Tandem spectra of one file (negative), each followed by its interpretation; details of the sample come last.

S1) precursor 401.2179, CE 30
**++++ > 60 %** 59.0136 [C2H3O2-]
**++ 5–25 %** 50.2237	96.3792	174.0623
Result: Ion formula C20H33O8-; adduct and structure open. This scan alone may not settle the call. The spectrum may be mixed. RT = 931 s

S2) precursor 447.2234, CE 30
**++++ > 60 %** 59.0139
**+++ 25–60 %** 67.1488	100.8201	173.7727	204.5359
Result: Ion formula C21H35O10-; adduct and structure open. This scan alone may not settle the call. Much of the strong signal is not assigned to this ion. RT = 934 s

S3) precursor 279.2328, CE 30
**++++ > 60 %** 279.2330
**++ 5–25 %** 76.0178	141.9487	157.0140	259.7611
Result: Best ion formula, uncertain: C18H31O2-. This scan alone may not settle the call. RT = 929 s

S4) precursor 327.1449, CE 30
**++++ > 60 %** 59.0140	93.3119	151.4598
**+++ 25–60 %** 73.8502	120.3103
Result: Best ion formula, uncertain: C16H23O7-. This scan alone may not settle the call. The spectrum may be mixed. RT = 931 s

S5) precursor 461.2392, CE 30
**++++ > 60 %** 59.0139 [C2H3O2-]
**+++ 25–60 %** 57.0344 [C3H5O-]	97.0658 [C6H9O-]	113.0608 [C6H9O2-]
**++ 5–25 %** 76.9547	99.0453 [C5H7O2-]	106.9356	231.1263	312.8817
Result: Best ion formula, uncertain: C22H37O10-. RT = 933 s

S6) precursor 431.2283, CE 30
**++++ > 60 %** 59.0139 [C2H3O2-]	87.0086 [C3H3O3-]
**+++ 25–60 %** 59.7634	143.0705 [C7H11O3-]	269.5675
**++ 5–25 %** 141.4711
Result: Best ion formula, uncertain: C21H35O9-. The spectrum may be mixed. RT = 934 s

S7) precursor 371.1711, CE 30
**++++ > 60 %** 59.0138 [C2H3O2-]
**+++ 25–60 %** 82.0680	108.3313	139.0781
Result: Ion formula C18H27O8-; adduct and structure open. This scan alone may not settle the call. The spectrum may be mixed. RT = 933 s

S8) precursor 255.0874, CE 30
**++++ > 60 %** 57.0347 [C3H5O-]	87.0089 [C3H3O3-]	141.8772
Result: Best ion formula, uncertain: C12H15O6-. The spectrum may be mixed. RT = 933 s

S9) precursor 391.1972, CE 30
**++++ > 60 %** 59.0138 [C2H3O2-]
**+++ 25–60 %** 93.4211	161.6880	167.9455
**++ 5–25 %** 58.6775	166.0280 [C8H6O4-•]
Result: Best ion formula, uncertain: C18H31O9-. This scan alone may not settle the call. RT = 931 s

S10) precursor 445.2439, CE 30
**++++ > 60 %** 59.0138 [C2H3O2-]
**+++ 25–60 %** 113.0606 [C6H9O2-]
**++ 5–25 %** 87.0094 [C3H3O3-]	133.1748	315.9241	425.4039
Result: Best ion formula, uncertain: C22H37O9-. The spectrum may be mixed. RT = 934 s

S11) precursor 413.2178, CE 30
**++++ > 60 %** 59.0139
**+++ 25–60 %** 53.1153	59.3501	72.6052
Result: Best ion formula, uncertain: C21H33O8-. This scan alone may not settle the call. Much of the strong signal is not assigned to this ion. The spectrum may be mixed. RT = 931 s

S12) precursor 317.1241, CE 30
**++++ > 60 %** 59.0138 [C2H3O2-]
**+++ 25–60 %** 57.0347 [C3H5O-]	87.0088 [C3H3O3-]	99.0451 [C5H7O2-]	113.0612 [C6H9O2-]
**++ 5–25 %** 102.9224	127.0763 [C7H11O2-]	221.0865	232.2652	257.1399	283.0858
Result: Best ion formula, uncertain: C14H21O8-. The spectrum may be mixed. RT = 933 s

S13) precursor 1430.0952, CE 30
**++++ > 60 %** 279.2325 [C18H31O2-]
**+++ 25–60 %** 726.5475
**++ 5–25 %** 253.2186	460.2389	702.5497
Result: Best ion formula, uncertain: C80H155N2O14P2-. RT = 930 s

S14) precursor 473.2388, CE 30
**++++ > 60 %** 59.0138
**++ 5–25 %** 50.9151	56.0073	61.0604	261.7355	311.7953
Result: Best ion formula, uncertain: C23H37O10-. This scan alone may not settle the call. The spectrum may be mixed. RT = 931 s

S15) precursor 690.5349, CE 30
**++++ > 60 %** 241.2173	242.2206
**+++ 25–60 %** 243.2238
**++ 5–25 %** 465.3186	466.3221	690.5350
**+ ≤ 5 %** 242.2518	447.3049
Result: Best ion formula, uncertain: C38H75NO7P-. The selected precursor is its M+2 isotope peak. RT = 932 s

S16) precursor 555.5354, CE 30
**++++ > 60 %** 59.0138 [C2H3O2-]
**+ ≤ 5 %** 119.3708
Result: Best ion formula, uncertain: C35H71O4-. This scan alone may not settle the call. RT = 931 s

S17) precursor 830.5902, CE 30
**++++ > 60 %** 281.2486 [C18H33O2-]
**+++ 25–60 %** 311.2959 [C20H39O2-]
**++ 5–25 %** 295.2635 [C19H35O2-]	830.5922 [C45H85NO10P- precursor]
**+ ≤ 5 %** 279.2310	281.2090	282.2533
Result: Likely formula C44H84NO8P ([M+HCOO]-, ion C45H85NO10P-). This scan alone may not settle the call. RT = 931 s

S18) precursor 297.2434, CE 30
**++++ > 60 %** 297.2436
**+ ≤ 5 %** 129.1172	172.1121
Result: Best ion formula, uncertain: C18H33O3-. This scan alone may not settle the call. RT = 933 s

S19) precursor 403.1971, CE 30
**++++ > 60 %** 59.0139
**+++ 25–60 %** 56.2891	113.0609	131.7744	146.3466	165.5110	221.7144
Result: Best ion formula, uncertain: C19H31O9-. Much of the strong signal is not assigned to this ion. The spectrum may be mixed. RT = 934 s

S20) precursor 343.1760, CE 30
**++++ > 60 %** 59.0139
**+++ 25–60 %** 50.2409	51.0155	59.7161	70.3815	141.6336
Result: Ion formula C17H27O7-; adduct and structure open. This scan alone may not settle the call. Much of the strong signal is not assigned to this ion. The spectrum may be mixed. RT = 931 s

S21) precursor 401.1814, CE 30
**++++ > 60 %** 59.0138 [C2H3O2-]
**++ 5–25 %** 146.4047	157.8571	178.5808	273.3592
Result: Ion formula C19H29O9-; adduct and structure open. This scan alone may not settle the call. The spectrum may be mixed. RT = 930 s

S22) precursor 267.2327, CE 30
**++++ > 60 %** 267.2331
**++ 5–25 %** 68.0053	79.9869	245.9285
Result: Best ion formula, uncertain: C17H31O2-. This scan alone may not settle the call. RT = 931 s

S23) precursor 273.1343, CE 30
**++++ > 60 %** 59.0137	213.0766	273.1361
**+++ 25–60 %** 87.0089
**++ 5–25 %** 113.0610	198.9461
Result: Ranked ion formulas (unconfirmed): C13H21O6- (score 0.89, explains 88%). Top candidate: [M-H]- of C13H22O6. Assuming C13H21O6-: assigned ions: 213.0766 C10H13O5-, 113.0610 C6H9O2-, 87.0089 C3H3O3-, 59.0137 C2H3O2-. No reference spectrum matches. RT = 932 s

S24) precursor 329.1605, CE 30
**++++ > 60 %** 59.0138 [C2H3O2-]
**+++ 25–60 %** 87.0088 [C3H3O3-]	143.0713 [C7H11O3-]	329.1591 [C16H25O7- precursor]
**++ 5–25 %** 97.0665 [C6H9O-]	311.2230
Result: Best ion formula, uncertain: C16H25O7-. This scan alone may not settle the call. RT = 932 s

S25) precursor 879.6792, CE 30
**++++ > 60 %** 168.0431 [C4H11NO4P-]	805.6440 [C44H90N2O8P- (C3H6O2 lost)]
**++ 5–25 %** 806.6457
Result: Tentatively the lipid SM 40:0;O4 (C45H93N2O8P, [M+CH3COO]-). RT = 932 s

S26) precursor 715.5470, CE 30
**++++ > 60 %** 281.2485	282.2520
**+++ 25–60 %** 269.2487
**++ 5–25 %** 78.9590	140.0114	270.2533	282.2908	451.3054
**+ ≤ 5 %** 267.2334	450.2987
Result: Best ion formula, uncertain: C40H77NO7P-. RT = 933 s

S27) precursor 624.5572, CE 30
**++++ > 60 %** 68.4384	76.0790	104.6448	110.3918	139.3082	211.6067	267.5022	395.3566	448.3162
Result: Ion formula C38H74NO5-; adduct and structure open. This scan alone may not settle the call. Much of the strong signal is not assigned to this ion. RT = 933 s

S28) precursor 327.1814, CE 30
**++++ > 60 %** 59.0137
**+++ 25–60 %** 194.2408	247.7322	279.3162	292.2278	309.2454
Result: Best ion formula, uncertain: C17H27O6-. This scan alone may not settle the call. The spectrum may be mixed. RT = 933 s

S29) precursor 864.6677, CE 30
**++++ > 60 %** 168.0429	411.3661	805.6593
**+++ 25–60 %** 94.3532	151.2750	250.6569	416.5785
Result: Best ion formula, uncertain: C47H92NO12-. The selected precursor is its M+2 isotope peak. RT = 933 s

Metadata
Species: Caenorhabditis elegans
Mass spectrometer: Thermo Orbitrap ID-X Tribrid
Medium: NGM plates with OP50, 51 mM NaCl
Time: day 1 adult
Material: whole worms (day 1 adults)
Genotype: wild type
Method: negative mode lipidomics, C18
Run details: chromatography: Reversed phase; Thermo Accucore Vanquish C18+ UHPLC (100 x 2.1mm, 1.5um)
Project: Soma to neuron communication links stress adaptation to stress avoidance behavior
